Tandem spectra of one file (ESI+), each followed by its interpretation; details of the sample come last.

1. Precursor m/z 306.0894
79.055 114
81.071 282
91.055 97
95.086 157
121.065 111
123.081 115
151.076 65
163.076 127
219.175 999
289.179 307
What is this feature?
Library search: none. No confident formula. By mass alone: 123.081 C8H11O+, 121.065 C8H9O+, 95.086 C7H11+, 91.055 C7H7+, 81.071 C6H9+, 79.055 C6H7+. RT = 15.7 min

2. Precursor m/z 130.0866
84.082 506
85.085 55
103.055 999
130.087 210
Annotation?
Ion C6H12NO2+, likely [M+H]+ of C6H11NO2; structure open. Some main peaks are unassigned, so the spectrum may be mixed. RT = 15.7 min

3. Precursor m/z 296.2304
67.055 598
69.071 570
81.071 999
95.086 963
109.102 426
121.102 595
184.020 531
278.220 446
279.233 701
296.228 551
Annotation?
Best ion formula, uncertain: C18H31O3+. What was isolated is the M+1 isotope of that ion. Confidence 0.87. RT = 15.7 min

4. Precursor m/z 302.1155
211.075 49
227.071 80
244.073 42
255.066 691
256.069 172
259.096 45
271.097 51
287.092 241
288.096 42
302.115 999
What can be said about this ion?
Likely metal adduct ion. Confidence 0.55. RT = 15.7 min

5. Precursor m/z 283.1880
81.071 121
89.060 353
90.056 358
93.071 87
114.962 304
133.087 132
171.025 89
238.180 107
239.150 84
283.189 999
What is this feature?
Best ion formula, uncertain: C14H28NaO4+. Confidence 0.79. RT = 15.7 min.
Fragment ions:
  m/z 81.071 C6H9+
  m/z 93.071 C7H9+
  m/z 283.189 C14H28NaO4+ precursor

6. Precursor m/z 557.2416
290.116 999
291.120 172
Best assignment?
Best ion formula, uncertain: C34H34N2NaO4+. Confidence 0.60. RT = 15.7 min.
Fragment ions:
  m/z 290.116 C17H17NNaO2+

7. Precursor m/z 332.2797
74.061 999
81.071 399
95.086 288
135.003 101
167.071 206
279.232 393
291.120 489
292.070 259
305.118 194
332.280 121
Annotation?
Best ion formula, uncertain: C18H38NO4+. A better scan would help confirm this. Confidence 0.80. RT = 15.7 min.
Fragment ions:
  m/z 81.071 C6H9+
  m/z 95.086 C7H11+
  m/z 332.280 C18H38NO4+ precursor

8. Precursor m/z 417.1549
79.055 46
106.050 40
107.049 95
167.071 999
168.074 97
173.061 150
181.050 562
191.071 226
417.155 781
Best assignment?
Tentatively Ciwujiatone, COc1cc(C(=O)C2COC(c3cc(OC)c(O)c(OC)c3)C2CO)cc(OC)c1O or a related isomer (C22H26O9, [M+H-H2O]+). Likely class: Furanoid lignans. Confidence 0.51. RT = 15.7 min.
Chance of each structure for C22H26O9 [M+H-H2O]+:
  Ciwujiatone, COc1cc(C(=O)C2COC(c3cc(OC)c(O)c(OC)c3)C2CO)cc(OC)c1O (0.35)
  COc1cc(C2OCC3C2COC3(O)c2cc(OC)c(O)c(OC)c2)cc(OC)c1O (in silico) (0.03)
  not listed (0.62)
Fragment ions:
  m/z 79.055 C6H7+
  m/z 107.049 C7H7O+
  m/z 167.071 C9H11O3+
  m/z 173.061 C11H9O2+
  m/z 181.050 C9H9O4+
  m/z 191.071 C11H11O3+
  m/z 417.155 C22H25O8+ precursor

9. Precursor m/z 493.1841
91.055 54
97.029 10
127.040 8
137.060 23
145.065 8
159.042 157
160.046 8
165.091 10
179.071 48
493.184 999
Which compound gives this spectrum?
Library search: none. No confident formula. By mass alone: 127.040 C6H7O3+, 97.029 C5H5O2+, 91.055 C7H7+. RT = 15.7 min

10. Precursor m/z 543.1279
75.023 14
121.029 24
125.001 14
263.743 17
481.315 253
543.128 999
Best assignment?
The ion is C25H28KO11+. This ion alone may not settle the call. RT = 15.7 min

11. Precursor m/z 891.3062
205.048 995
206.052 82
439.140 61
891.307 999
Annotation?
Ion C44H52NaO18+, likely [M+Na]+ of C44H52O18; structure open. Confidence 0.81. RT = 15.7 min.
Chance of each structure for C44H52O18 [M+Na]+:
  COc1cc(C(=O)C(CO)Oc2c(OC)cc(C3OCC4C(c5cc(OC)c(OC(CO)C(O)c6cc(OC)c(O)c(OC)c6)c(OC)c5)OCC34)cc2OC)cc(OC)c1O (in silico) (0.14)
  COc1cc(C(=O)C(CO)Oc2c(OC)cc(C(O)C(CO)Oc3c(OC)cc(C4OCC5C(c6cc(OC)c(O)c(OC)c6)OCC45)cc3OC)cc2OC)cc(OC)c1O (in silico) (0.04)
  not listed (0.82)
Fragment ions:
  m/z 205.048 C9H10NaO4+
  m/z 439.140 C22H24NaO8+
  m/z 891.307 C44H52NaO18+ precursor

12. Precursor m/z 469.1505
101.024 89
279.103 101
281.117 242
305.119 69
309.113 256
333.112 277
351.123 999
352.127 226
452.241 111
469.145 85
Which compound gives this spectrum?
Ion C25H25O9+, likely [M+H]+ of C25H24O9; structure open. RT = 15.8 min

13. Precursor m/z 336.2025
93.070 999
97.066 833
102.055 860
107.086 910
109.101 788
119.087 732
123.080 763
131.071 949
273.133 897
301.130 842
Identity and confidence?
Best ion formula, uncertain: C15H30NO7+. The call may need more than this one scan. Confidence 0.72. RT = 15.8 min.
Fragment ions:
  m/z 93.070 C7H9+
  m/z 97.066 C6H9O+
  m/z 107.086 C8H11+
  m/z 109.101 C8H13+
  m/z 119.087 C9H11+
  m/z 123.080 C8H11O+
  m/z 131.071 C6H11O3+

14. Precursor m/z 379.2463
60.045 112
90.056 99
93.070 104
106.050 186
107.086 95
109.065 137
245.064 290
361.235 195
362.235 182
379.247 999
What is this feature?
Best ion formula, uncertain: C20H36NaO5+. This ion alone may not settle the call. RT = 15.8 min

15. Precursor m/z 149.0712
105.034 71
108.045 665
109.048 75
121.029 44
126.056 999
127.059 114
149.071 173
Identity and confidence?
Best ion formula, uncertain: C8H9N2O+. Some main peaks are unassigned, so the spectrum may be mixed. RT = 15.8 min

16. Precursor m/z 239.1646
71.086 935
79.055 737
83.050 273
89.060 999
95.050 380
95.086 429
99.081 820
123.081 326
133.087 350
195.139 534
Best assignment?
Probably FA 14:3;O, C14H22O3, as [M+H]+. Confidence 0.71. RT = 15.8 min.
Fragment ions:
  m/z 71.086 C5H11+
  m/z 79.055 C6H7+
  m/z 83.050 C5H7O+
  m/z 95.050 C6H7O+
  m/z 95.086 C7H11+
  m/z 99.081 C6H11O+
  m/z 123.081 C8H11O+
  m/z 195.139 C12H19O2+ (loss of C2H4O)

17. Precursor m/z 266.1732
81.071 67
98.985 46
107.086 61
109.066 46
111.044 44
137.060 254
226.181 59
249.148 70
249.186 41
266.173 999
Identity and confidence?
Ion C13H25NNaO3+, likely [M+Na]+ of C13H25NO3; structure open. This ion alone may not settle the call. Confidence 0.81. RT = 15.8 min.
Fragment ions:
  m/z 81.071 C6H9+
  m/z 107.086 C8H11+
  m/z 109.066 C7H9O+
  m/z 111.044 C6H7O2+
  m/z 137.060 C8H9O2+
  m/z 226.181 C13H24NO2+ (loss of HNaO)
  m/z 249.148 C13H22NaO3+ (loss of NH3)
  m/z 266.173 C13H25NNaO3+ precursor

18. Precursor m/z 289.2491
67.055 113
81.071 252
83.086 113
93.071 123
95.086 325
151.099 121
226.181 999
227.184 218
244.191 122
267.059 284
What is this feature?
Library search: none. Candidate ion formulas, none certain: C15H33N2O3+ 0.44. By mass alone: 95.086 C7H11+, 83.086 C6H11+, 81.071 C6H9+, 67.055 C5H7+. RT = 15.8 min

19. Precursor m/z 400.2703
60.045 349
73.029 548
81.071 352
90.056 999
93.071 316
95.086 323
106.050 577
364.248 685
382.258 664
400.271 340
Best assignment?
Ion C21H38NO6+, likely [M+H]+ of C21H37NO6; structure open. Confidence 0.87. RT = 15.8 min.
Fragment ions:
  m/z 60.045 C2H6NO+
  m/z 73.029 C3H5O2+
  m/z 81.071 C6H9+
  m/z 90.056 C3H8NO2+
  m/z 93.071 C7H9+
  m/z 95.086 C7H11+
  m/z 106.050 C3H8NO3+
  m/z 400.271 C21H38NO6+ precursor

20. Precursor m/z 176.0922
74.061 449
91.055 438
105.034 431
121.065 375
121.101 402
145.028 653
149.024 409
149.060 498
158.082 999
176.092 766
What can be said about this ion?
Ion C7H14NO4+, likely [M+H]+ of C7H13NO4; structure open. RT = 15.8 min

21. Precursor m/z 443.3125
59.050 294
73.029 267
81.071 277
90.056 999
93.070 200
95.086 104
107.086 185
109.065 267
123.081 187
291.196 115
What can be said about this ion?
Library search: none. Candidate ion formulas, none certain: C23H43N2O6+ 0.34. By mass alone: 109.065 C7H9O+, 107.086 C8H11+, 95.086 C7H11+, 93.070 C7H9+, 90.056 C3H8NO2+, 81.071 C6H9+, 73.029 C3H5O2+. RT = 15.8 min

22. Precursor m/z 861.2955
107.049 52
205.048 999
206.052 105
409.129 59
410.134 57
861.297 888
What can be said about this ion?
Best ion formula, uncertain: C43H50NaO17+. Confidence 0.65. RT = 15.8 min.
Chance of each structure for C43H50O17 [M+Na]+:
  COc1cc(C(O)C(CO)Oc2c(OC)cc(C(O)C(CO)Oc3c(OC)cc(C4Oc5c(OC)cc(C=CC=O)cc5C4CO)cc3OC)cc2OC)cc(OC)c1O (in silico) (0.13)
  not listed (0.87)
Fragment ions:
  m/z 107.049 C7H7O+
  m/z 205.048 C9H10NaO4+
  m/z 409.129 C21H22NaO7+
  m/z 861.297 C43H50NaO17+ precursor

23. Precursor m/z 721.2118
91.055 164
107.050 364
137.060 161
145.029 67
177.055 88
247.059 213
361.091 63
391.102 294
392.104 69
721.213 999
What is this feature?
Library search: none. No confident formula. By mass alone: 107.050 C7H7O+, 91.055 C7H7+. RT = 15.8 min

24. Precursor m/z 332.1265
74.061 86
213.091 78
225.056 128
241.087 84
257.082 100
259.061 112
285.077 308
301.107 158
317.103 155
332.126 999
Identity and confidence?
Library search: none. No confident formula. By mass alone: 74.061 C3H8NO+. RT = 15.8 min

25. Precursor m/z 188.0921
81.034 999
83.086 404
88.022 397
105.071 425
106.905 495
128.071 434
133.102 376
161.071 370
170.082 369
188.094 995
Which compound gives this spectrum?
The ion is C8H14NO4+. RT = 15.8 min

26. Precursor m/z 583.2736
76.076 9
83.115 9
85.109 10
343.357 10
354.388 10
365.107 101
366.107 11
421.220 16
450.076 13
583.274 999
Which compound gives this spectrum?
Best ion formula, uncertain: C27H44NaO12+. Likely class: Prenol lipids. Confidence 0.73. RT = 15.9 min.
Fragment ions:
  m/z 365.107 C12H22NaO11+
  m/z 583.274 C27H44NaO12+ precursor

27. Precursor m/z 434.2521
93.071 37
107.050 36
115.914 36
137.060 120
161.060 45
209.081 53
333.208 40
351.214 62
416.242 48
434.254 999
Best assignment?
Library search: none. No confident formula. Mass differences fit H2O to 416.242. By mass alone: 107.050 C7H7O+, 93.071 C7H9+. RT = 15.9 min

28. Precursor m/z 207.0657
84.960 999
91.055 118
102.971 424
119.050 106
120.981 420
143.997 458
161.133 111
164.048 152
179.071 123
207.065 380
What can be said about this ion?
The ion is C11H11O4+. Some main peaks are unassigned, so the spectrum may be mixed. RT = 15.9 min

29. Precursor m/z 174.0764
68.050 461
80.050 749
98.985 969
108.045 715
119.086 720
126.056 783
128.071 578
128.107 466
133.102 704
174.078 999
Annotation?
Best ion formula, uncertain: C7H12NO4+. Confidence 0.76. RT = 15.9 min.
Fragment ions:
  m/z 68.050 C4H6N+
  m/z 80.050 C5H6N+ (loss of C2H6O4)
  m/z 108.045 C6H6NO+ (loss of CH6O3)
  m/z 126.056 C6H8NO2+ (loss of CH4O2)
  m/z 128.071 C6H10NO2+ (loss of CH2O2)
  m/z 174.078 C7H12NO4+ precursor

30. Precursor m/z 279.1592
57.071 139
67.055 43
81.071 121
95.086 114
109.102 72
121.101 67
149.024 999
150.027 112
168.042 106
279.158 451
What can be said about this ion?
Ion C16H23O4+, likely [M+H]+ of C16H22O4; structure open. Likely class: Benzene and substituted derivatives. Confidence 0.96. RT = 15.9 min.
Chance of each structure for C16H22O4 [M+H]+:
  Dibutyl phthalate, CCCCOC(=O)c1ccccc1C(=O)OCCCC (0.30)
  Diisobutyl phthalate, CC(C)COC(=O)c1ccccc1C(=O)OCC(C)C (0.08)
  not listed (0.62)
Fragment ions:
  m/z 57.071 C4H9+
  m/z 67.055 C5H7+
  m/z 81.071 C6H9+
  m/z 95.086 C7H11+
  m/z 109.102 C8H13+
  m/z 121.101 C9H13+
  m/z 149.024 C8H5O3+
  m/z 168.042 C8H8O4+•
  m/z 279.158 C16H23O4+ precursor

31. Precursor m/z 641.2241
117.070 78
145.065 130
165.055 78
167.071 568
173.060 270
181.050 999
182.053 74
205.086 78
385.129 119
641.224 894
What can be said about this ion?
Ion C33H37O13+, likely [M+H]+ of C33H36O13; structure open. Likely class: Furanoid lignans. Confidence 0.77. RT = 15.9 min.
Fragment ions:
  m/z 117.070 C9H9+
  m/z 145.065 C10H9O+
  m/z 165.055 C9H9O3+
  m/z 167.071 C9H11O3+
  m/z 173.060 C11H9O2+
  m/z 181.050 C9H9O4+
  m/z 205.086 C12H13O3+
  m/z 385.129 C21H21O7+
  m/z 641.224 C33H37O13+ precursor

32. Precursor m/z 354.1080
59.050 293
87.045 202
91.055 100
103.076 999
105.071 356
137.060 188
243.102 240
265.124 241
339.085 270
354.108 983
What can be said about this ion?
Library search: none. No confident formula. By mass alone: 105.071 C8H9+, 103.076 C5H11O2+, 91.055 C7H7+, 87.045 C4H7O2+, 59.050 C3H7O+. RT = 15.9 min

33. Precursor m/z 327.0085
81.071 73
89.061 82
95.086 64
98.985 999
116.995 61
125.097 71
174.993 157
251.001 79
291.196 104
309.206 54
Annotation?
Best ion formula, uncertain: C9H19Cl3O4P+. RT = 15.9 min

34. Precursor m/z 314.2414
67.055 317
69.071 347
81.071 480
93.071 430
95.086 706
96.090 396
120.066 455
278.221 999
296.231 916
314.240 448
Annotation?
The ion is C18H33O4+. What was isolated is the M+1 isotope of that ion. RT = 15.9 min

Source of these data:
Organism or sample type: Cyrtopodium glutiniferum
Mass spectrometer: Q Exactive Plus
Preparation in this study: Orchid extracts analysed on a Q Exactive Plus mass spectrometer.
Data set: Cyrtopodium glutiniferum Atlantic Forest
